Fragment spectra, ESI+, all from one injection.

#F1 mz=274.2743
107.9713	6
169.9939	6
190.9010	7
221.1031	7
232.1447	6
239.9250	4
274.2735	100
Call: Ion formula probably C16H36NO2+. Observed at 12.7 min.

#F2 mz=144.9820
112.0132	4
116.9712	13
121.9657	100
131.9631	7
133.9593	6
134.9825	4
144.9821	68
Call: Reads as inorganic or metal-containing ion. Estimated probability 0.80. Observed at 12.8 min.

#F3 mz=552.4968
250.2510	26	C17H32N+
251.2557	12
262.2139	10
262.2527	57	C18H32N+
280.2704	12
296.2797	8
298.3504	7
440.3693	7	C26H50NO4+ (C8H16 lost)
516.4786	32	C34H62NO2+ (2 H2O lost)
527.9910	10
534.4888	100	C34H64NO3+ (H2O lost)
535.4894	35
536.4910	7
550.6326	44
Call: Ion formula probably C34H66NO4+. Estimated probability 0.84. Observed at 12.7 min.

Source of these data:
Source: Citrus sinensis
Acquired on: maXis 4G
Preparation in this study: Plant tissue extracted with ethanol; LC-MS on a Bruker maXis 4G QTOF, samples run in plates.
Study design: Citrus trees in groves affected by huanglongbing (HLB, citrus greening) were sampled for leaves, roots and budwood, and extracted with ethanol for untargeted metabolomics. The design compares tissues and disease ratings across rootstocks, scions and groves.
Material: Budwood
Health: Survivor
Strain: Parson Brown
Genotype: rootstock: Sour Orange
Hlb disease rating: 2
Project: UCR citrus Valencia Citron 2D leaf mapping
